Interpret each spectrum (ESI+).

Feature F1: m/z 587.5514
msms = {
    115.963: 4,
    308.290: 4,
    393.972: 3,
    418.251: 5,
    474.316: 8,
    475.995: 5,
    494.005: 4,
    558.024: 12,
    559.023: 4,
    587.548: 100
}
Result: Tentative composition C36H72N2NaO2+. Another ion of the same compound would help confirm this. It comes off at 10.9 min.

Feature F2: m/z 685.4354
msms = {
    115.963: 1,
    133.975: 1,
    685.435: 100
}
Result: [M+Na]+ of C42H63O4P; best candidate, uncertain: Tris(2,4-di-tert-butylphenyl)phosphate, CC(C)(C)c1ccc(OP(=O)(Oc2ccc(C(C)(C)C)cc2C(C)(C)C)Oc2ccc(C(C)(C)C)cc2C(C)(C)C)c(C(C)(C)C)c1. This scan alone may not settle the call. It comes off at 11.5 min.
Possible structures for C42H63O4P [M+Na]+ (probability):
Tris(2,4-di-tert-butylphenyl)phosphate, CC(C)(C)c1ccc(OP(=O)(Oc2ccc(C(C)(C)C)cc2C(C)(C)C)Oc2ccc(C(C)(C)C)cc2C(C)(C)C)c(C(C)(C)C)c1 0.63
other 0.37

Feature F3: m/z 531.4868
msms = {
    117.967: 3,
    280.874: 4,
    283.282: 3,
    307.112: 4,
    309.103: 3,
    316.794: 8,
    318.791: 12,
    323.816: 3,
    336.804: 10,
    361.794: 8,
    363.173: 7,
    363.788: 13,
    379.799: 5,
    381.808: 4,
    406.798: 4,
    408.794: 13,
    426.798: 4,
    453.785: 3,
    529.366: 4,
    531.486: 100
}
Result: Composition C32H64N2NaO2+; not identified further. Another ion of the same compound would help confirm this. It comes off at 10.9 min.

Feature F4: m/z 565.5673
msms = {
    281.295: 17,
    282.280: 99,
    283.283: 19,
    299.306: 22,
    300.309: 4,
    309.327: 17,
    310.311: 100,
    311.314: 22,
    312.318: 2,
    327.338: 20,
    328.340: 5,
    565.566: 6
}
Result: Main product ions: 310.311 C20H40NO+, 299.306 C18H39N2O+, 282.280 C18H36NO+. Likely N-[2-(hexadecanoylamino)ethyl]octadecanamide, CCCCCCCCCCCCCCCCCC(=O)NCCNC(=O)CCCCCCCCCCCCCCC or a close isomer (C36H72N2O2, [M+H]+). Likely class: Fatty Acyls. It comes off at 10.5 min.
Possible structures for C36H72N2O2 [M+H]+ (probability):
N-[2-(hexadecanoylamino)ethyl]octadecanamide, CCCCCCCCCCCCCCCCCC(=O)NCCNC(=O)CCCCCCCCCCCCCCC 0.73
other 0.27

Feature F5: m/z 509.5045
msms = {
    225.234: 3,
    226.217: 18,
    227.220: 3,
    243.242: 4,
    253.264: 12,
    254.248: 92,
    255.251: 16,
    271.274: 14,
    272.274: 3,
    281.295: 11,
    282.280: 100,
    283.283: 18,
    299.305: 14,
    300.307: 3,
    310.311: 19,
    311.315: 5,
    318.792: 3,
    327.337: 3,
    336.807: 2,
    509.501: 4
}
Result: Fragments: 310.311 C20H40NO+, 282.280 C18H36NO+, 254.248 C16H32NO+. Tentatively N-[2-(tetradecanoylamino)ethyl]hexadecanamide, CCCCCCCCCCCCCCCC(=O)NCCNC(=O)CCCCCCCCCCCCC or a related isomer (C32H64N2O2, [M+H]+). Likely class: Fatty Acyls. It comes off at 10.9 min.
Possible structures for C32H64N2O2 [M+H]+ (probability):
N-[2-(tetradecanoylamino)ethyl]hexadecanamide, CCCCCCCCCCCCCCCC(=O)NCCNC(=O)CCCCCCCCCCCCC 0.50
other 0.50

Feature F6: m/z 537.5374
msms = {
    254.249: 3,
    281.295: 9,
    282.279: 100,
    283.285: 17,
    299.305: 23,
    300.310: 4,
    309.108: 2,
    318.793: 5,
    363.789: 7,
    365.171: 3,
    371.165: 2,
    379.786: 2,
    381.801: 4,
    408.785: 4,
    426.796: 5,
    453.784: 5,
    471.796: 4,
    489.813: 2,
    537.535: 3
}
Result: Tentatively N-[2-(hexadecanoylamino)ethyl]hexadecanamide, CCCCCCCCCCCCCCCC(=O)NCCNC(=O)CCCCCCCCCCCCCCC or a related isomer (C34H68N2O2, [M+H]+). Likely class: Fatty Acyls. It comes off at 11.0 min.
Possible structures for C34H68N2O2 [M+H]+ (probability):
N-[2-(hexadecanoylamino)ethyl]hexadecanamide, CCCCCCCCCCCCCCCC(=O)NCCNC(=O)CCCCCCCCCCCCCCC 0.65
other 0.35

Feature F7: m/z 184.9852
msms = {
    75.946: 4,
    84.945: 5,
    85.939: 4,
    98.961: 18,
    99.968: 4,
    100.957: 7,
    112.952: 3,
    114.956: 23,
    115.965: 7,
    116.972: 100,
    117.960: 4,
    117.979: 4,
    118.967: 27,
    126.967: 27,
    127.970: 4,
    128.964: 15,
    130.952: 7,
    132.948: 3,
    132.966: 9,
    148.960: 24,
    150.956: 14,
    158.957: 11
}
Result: Likely inorganic or metal-containing ion. It comes off at 11.3 min.

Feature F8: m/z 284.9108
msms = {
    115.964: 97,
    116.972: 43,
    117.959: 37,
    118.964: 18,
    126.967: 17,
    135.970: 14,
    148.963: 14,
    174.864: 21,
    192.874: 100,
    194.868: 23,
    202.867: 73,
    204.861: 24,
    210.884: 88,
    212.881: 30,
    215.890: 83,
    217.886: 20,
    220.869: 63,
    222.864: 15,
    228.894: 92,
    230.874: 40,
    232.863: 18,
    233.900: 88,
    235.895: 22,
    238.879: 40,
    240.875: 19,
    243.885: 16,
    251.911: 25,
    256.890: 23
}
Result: Likely inorganic or metal-containing ion. It comes off at 11.4 min.

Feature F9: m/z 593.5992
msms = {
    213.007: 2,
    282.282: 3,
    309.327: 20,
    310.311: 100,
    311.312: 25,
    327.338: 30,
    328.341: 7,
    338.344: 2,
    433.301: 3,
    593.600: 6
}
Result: Likely CCCCCCCCCCCCCCCCCC(=O)NCCNC(=O)CCCCCCCCCCCCCCCCC or a close isomer (C38H76N2O2, [M+H]+). It comes off at 10.2 min.
Possible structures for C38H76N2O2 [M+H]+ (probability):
CCCCCCCCCCCCCCCCCC(=O)NCCNC(=O)CCCCCCCCCCCCCCCCC 0.75
other 0.25

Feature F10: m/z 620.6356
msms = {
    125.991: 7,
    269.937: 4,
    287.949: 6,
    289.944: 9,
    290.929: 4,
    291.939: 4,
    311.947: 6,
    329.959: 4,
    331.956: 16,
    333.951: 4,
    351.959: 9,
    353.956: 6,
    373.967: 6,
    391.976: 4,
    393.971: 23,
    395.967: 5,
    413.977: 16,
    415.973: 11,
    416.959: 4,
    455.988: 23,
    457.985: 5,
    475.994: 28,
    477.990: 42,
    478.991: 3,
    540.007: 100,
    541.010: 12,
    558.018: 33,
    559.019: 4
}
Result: Likely inorganic or metal-containing ion. It comes off at 9.9 min.

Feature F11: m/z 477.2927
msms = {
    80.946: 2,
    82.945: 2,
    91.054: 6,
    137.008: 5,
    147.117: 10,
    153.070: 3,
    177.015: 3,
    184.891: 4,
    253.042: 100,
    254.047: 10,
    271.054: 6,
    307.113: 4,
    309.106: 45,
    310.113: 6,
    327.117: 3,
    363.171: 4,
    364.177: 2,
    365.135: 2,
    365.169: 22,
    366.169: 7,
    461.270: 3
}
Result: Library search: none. No confident formula. It comes off at 10.0 min.

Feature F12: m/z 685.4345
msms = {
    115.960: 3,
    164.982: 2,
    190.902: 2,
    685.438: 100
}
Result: Tentative composition C42H63NaO4P+. This scan alone may not settle the call. It comes off at 11.4 min.

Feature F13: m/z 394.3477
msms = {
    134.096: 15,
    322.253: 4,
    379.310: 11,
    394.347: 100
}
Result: Fragments: 322.253 C23H32N+, 134.096 C9H12N+. Ion C28H44N+, likely [M+H]+ of C28H43N; structure open. It comes off at 10.1 min.
Possible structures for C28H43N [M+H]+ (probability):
DODPA, CC(C)(C)CC(C)(C)c1ccc(Nc2ccc(C(C)(C)CC(C)(C)C)cc2)cc1 0.30
other 0.70

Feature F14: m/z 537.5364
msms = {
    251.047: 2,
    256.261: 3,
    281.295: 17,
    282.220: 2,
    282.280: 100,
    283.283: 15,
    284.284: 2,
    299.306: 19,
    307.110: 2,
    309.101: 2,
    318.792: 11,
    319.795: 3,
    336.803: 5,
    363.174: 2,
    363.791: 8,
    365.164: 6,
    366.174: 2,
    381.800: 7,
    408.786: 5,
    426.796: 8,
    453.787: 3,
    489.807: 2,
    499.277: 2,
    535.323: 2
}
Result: Assigned ions: 299.306 C18H39N2O+, 282.280 C18H36NO+. Tentatively N-[2-(hexadecanoylamino)ethyl]hexadecanamide, CCCCCCCCCCCCCCCC(=O)NCCNC(=O)CCCCCCCCCCCCCCC or a related isomer (C34H68N2O2, [M+H]+). Likely class: Fatty Acyls. It comes off at 10.4 min.
Possible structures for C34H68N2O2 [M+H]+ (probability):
N-[2-(hexadecanoylamino)ethyl]hexadecanamide, CCCCCCCCCCCCCCCC(=O)NCCNC(=O)CCCCCCCCCCCCCCC 0.65
other 0.35

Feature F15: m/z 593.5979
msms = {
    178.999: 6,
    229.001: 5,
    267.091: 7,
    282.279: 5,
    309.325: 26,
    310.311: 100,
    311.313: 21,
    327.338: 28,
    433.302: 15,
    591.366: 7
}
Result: Fragment formulas: 327.338 C20H43N2O+, 310.311 C20H40NO+. Likely CCCCCCCCCCCCCCCCCC(=O)NCCNC(=O)CCCCCCCCCCCCCCCCC or a close isomer (C38H76N2O2, [M+H]+). Likely class: Fatty Acyls. It comes off at 11.3 min.
Possible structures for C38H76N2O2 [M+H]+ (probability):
CCCCCCCCCCCCCCCCCC(=O)NCCNC(=O)CCCCCCCCCCCCCCCCC 0.74
other 0.26

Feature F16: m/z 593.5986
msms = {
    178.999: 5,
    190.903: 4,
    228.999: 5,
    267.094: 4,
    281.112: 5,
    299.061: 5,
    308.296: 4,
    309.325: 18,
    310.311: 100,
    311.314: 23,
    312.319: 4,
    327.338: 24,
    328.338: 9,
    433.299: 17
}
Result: Ion C38H77N2O2+, likely [M+H]+ of C38H76N2O2; structure open. This scan alone may not settle the call. It comes off at 10.8 min.
Possible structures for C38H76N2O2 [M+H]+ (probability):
CCCCCCCCCCCCCCCCCC(=O)NCCNC(=O)CCCCCCCCCCCCCCCCC 0.39
N-(2-aminoethyl)-N-octadecanoyloctadecanamide, CCCCCCCCCCCCCCCCCC(=O)N(CCN)C(=O)CCCCCCCCCCCCCCCCC 0.11
other 0.50

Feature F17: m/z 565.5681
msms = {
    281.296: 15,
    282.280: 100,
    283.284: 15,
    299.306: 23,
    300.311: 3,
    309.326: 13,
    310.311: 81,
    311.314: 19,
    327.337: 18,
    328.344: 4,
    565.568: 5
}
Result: Main product ions: 327.337 C20H43N2O+, 310.311 C20H40NO+, 299.306 C18H39N2O+, 282.280 C18H36NO+. Likely N-[2-(hexadecanoylamino)ethyl]octadecanamide, CCCCCCCCCCCCCCCCCC(=O)NCCNC(=O)CCCCCCCCCCCCCCC or a close isomer (C36H72N2O2, [M+H]+). Likely class: Fatty Acyls. It comes off at 10.9 min.
Possible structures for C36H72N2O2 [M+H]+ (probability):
N-[2-(hexadecanoylamino)ethyl]octadecanamide, CCCCCCCCCCCCCCCCCC(=O)NCCNC(=O)CCCCCCCCCCCCCCC 0.73
other 0.27

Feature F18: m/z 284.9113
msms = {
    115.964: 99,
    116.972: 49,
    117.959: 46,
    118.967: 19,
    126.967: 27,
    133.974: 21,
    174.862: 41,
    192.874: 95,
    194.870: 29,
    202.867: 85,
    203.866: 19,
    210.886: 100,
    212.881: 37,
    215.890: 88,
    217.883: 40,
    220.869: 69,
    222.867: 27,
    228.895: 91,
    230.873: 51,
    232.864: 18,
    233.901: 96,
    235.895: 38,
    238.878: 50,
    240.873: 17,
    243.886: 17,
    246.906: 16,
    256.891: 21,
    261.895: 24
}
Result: Likely inorganic or metal-containing ion. It comes off at 10.9 min.

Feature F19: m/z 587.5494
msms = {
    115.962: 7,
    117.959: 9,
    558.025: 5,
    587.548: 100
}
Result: Likely inorganic or metal-containing ion. This scan alone may not settle the call. It comes off at 11.5 min.

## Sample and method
Study organism: Acinonyx jubatus
Instrument: maXis
Method: C18 positive ESI maXis
Data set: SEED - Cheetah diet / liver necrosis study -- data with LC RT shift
